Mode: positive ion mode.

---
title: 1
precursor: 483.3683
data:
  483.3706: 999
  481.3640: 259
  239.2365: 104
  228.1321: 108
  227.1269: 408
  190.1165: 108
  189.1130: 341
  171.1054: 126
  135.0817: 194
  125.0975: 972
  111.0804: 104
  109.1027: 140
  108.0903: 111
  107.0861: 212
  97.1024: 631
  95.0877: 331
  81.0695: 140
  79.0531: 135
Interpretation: Best ion formula, uncertain: C28H51O6+. May be an in-source fragment. Elutes at 7.7 min.

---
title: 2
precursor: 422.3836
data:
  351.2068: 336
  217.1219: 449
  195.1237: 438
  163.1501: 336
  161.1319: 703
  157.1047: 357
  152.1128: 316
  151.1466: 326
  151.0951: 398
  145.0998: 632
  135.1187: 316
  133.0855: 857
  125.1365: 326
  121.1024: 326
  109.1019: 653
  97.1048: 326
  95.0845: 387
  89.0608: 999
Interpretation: Best ion formula, uncertain: C23H52NO5+. Elutes at 7.6 min.

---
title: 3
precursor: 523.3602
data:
  523.3598: 999  # C28H52NaO7+ precursor
  521.3432: 235
  520.3618: 9
  505.3497: 12  # C28H50NaO6+ (H2O lost)
  314.2762: 28
  313.2737: 144  # C19H37O3+
  268.1212: 13
  267.1207: 73  # C12H20NaO5+
  266.1057: 9
  265.1044: 20  # C12H18NaO5+
  257.2479: 13  # C16H33O2+
  245.1397: 11  # C12H21O5+
  239.2365: 10  # C16H31O+
  212.0987: 16
  211.0947: 217  # C9H16NaO4+
  209.0796: 80
  189.1135: 8
  133.1023: 8
Interpretation: Composition C28H52NaO7+; not identified further. Likely class: Glycerolipids. Elutes at 7.7 min.

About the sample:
Organism or sample type: Homo sapiens
Mass spectrometer: maXis
Study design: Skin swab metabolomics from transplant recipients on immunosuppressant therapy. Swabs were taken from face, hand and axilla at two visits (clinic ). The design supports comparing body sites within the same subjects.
Time: lab visit
Method: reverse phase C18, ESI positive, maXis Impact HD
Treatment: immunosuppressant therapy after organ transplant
Material: face skin swab
Clinical group: transplant recipients, chronic illness
Side: Right
Extract: methanol 100%
Project: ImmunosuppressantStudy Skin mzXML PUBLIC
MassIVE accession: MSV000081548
